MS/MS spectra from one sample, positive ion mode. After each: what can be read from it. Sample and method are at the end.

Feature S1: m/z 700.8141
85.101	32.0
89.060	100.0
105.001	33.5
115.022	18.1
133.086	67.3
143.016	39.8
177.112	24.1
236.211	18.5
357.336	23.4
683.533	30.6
By mass alone: 89.060 C4H9O2+, 85.101 C6H13+. Commonly read as 89.060 (polyethylene glycol unit), though other structures fit. tR 874 s. CE 35.

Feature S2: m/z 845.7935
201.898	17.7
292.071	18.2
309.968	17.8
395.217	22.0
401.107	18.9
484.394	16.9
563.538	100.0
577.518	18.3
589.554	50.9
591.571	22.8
Main product ions: 591.571 C39H75O3+, 589.554 C39H73O3+, 563.538 C37H71O3+. Likely formula C55H104O5 ([M+H]+, ion C55H105O5+). Class: Glycerolipids. (p = 0.87). tR 819 s. CE 35.

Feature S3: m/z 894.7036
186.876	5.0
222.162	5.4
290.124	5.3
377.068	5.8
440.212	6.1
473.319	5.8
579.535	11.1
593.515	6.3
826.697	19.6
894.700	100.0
Not annotated. tR 721 s. CE 35.

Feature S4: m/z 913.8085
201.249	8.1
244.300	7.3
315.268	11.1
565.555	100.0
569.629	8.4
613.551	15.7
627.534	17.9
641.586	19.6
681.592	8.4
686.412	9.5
Tentative composition C57H108NaO6+. tR 831 s. CE 35.

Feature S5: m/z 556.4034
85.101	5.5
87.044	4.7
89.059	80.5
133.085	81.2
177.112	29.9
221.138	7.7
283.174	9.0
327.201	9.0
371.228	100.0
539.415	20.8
By mass alone: 89.059 C4H9O2+, 85.101 C6H13+. Commonly read as 89.059 (polyethylene glycol unit), though other structures fit. Formula candidates: C27H58NO10+ (84% of fragment height). The spectrum may be mixed. tR 893 s. CE 35.

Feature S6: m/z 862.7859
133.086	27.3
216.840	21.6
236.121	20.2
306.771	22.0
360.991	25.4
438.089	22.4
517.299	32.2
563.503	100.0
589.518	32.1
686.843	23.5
Main product ions: 589.518 C38H69O4+, 563.503 C36H67O4+. Tentative composition C54H104NO6+. tR 895 s. CE 35.

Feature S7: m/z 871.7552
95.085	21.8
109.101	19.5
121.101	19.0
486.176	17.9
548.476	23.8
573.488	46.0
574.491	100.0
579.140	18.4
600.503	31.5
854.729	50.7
Precursor loses NH3 to 854.729. Tentative composition C55H100NO6+. The selected precursor is its M+1 isotope peak. tR 680 s. CE 35.

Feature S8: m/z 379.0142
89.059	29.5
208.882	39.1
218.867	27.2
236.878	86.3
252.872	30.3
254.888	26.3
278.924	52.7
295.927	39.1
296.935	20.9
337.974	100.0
Likely inorganic or metal-containing ion. (p = 0.65) The spectrum may be mixed. tR 870 s. CE 35.

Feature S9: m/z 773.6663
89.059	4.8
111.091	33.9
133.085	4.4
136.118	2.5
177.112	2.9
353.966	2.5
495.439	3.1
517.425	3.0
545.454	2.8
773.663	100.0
By mass alone: 111.091 C6H11N2+, 89.059 C4H9O2+. tR 716 s. CE 35.

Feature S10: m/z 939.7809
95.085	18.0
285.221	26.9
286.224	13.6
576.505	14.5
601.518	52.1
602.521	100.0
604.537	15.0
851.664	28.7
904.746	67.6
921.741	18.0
Tentative composition C59H104NO7+. The selected precursor is its M+1 isotope peak. tR 620 s. CE 35.

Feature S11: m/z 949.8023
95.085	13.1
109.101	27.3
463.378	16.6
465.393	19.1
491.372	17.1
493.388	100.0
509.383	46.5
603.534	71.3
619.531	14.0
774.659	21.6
The ion is C61H106NO6+. The selected precursor is its M+1 isotope peak. (p = 0.90). tR 702 s. CE 35.

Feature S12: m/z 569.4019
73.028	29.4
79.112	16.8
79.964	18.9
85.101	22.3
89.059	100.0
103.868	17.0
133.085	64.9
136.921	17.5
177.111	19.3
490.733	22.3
Peaks explained: 85.101 C6H13+, 73.028 C3H5O2+. Tentative composition C32H57O8+. (p = 0.67) The spectrum may be mixed. tR 900 s. CE 35.
Candidates for C32H56O8 [M+H]+, with the chance of each: CC(CCC(=O)OCCOCCOCCOCCO)C1CCC2C3CC(O)C4CC(O)CCC4(C)C3CCC12C: 0.07; CC(CCC(=O)OCCOCCOCCOCCO)C1CCC2C3C(O)CC4CC(O)CCC4(C)C3CCC12C: 0.04; not listed: 0.89

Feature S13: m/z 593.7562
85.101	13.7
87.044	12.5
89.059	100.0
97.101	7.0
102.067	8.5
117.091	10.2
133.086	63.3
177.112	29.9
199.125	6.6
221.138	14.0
By mass alone: 89.059 C4H9O2+, 87.044 C4H7O2+, 85.101 C6H13+. Commonly read as 89.059 (polyethylene glycol unit), though other structures fit. tR 838 s. CE 35.

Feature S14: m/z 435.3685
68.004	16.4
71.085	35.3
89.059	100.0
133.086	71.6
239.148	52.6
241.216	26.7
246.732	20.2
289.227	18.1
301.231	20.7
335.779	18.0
By mass alone: 89.059 C4H9O2+, 71.085 C5H11+. Commonly read as 89.059 (polyethylene glycol unit), though other structures fit. Formula candidates: C24H51O6+ (54% of fragment height). The spectrum may be mixed. tR 864 s. CE 35.

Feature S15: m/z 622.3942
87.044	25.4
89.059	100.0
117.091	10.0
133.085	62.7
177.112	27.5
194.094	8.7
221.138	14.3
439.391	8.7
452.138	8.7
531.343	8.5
By mass alone: 117.091 C6H13O2+, 89.059 C4H9O2+, 87.044 C4H7O2+. Commonly read as 89.059 (polyethylene glycol unit), though other structures fit. tR 850 s. CE 35.

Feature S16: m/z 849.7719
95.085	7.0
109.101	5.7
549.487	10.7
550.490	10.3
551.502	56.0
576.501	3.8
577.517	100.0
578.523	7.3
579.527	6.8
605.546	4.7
Tentative composition C53H102NO6+. tR 856 s. CE 35.

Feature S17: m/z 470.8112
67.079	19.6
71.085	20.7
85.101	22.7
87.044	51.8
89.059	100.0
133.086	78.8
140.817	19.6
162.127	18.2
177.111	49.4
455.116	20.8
By mass alone: 89.059 C4H9O2+, 87.044 C4H7O2+, 85.101 C6H13+. Commonly read as 89.059 (polyethylene glycol unit), though other structures fit. The spectrum may be mixed. tR 889 s. CE 35.

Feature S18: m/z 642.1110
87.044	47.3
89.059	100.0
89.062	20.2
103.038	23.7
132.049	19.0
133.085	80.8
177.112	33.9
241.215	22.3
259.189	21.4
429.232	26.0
By mass alone: 103.038 C4H7O3+, 89.059 C4H9O2+, 87.044 C4H7O2+. Commonly read as 89.059 (polyethylene glycol unit), though other structures fit. The spectrum may be mixed. tR 887 s. CE 35.

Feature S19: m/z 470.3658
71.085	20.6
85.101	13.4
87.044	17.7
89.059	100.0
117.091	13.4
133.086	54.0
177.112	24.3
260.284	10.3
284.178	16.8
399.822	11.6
[M+NH4]+ of C23H48O8; a weak lead is CCCCCCCCCOCCOCCOCCOCCOCCOCCOCCO or something close to it. Class: Organooxygen compounds. (p = 0.52) The spectrum may be mixed. tR 862 s. CE 35.
Candidates for C23H48O8 [M+NH4]+, with the chance of each: CCCCCCCCCOCCOCCOCCOCCOCCOCCOCCO: 0.23; CCC(C)CCCCCOCCOCCOCCOCCOCCOCCOCCO (in silico): 0.03; CC(C)CCCCCCOCCOCCOCCOCCOCCOCCOCCO (in silico): 0.03; not listed: 0.71

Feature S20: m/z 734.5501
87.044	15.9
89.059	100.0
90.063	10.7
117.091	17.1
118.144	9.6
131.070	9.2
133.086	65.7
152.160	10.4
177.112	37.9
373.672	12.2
By mass alone: 117.091 C6H13O2+, 89.059 C4H9O2+, 87.044 C4H7O2+. Commonly read as 89.059 (polyethylene glycol unit), though other structures fit. The spectrum may be mixed. tR 848 s. CE 35.

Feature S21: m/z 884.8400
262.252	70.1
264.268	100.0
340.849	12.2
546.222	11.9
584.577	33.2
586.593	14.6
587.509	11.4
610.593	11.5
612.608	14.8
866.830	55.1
Precursor loses H2O to 866.830. tR 739 s. CE 35.

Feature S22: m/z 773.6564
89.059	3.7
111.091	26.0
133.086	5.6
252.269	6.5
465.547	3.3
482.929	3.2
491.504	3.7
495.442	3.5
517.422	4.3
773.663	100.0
By mass alone: 111.091 C6H11N2+, 89.059 C4H9O2+. The spectrum may be mixed. tR 714 s. CE 35.

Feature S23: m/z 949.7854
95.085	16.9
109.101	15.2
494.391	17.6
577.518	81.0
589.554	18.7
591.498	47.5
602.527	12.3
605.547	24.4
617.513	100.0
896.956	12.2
Tentative composition C59H106NaO7+. The spectrum may be mixed. tR 675 s. CE 35.

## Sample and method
Source: Homo sapiens
Acquired on: Obitrap ID-X Tribrid
Sample: material: tibial bone; decomposition stage: Fresh; time: 2-10 days (fresh, pre-placement); clinical group: deceased body donor; method: reversed-phase C18, positive ESI, lipidomics
Data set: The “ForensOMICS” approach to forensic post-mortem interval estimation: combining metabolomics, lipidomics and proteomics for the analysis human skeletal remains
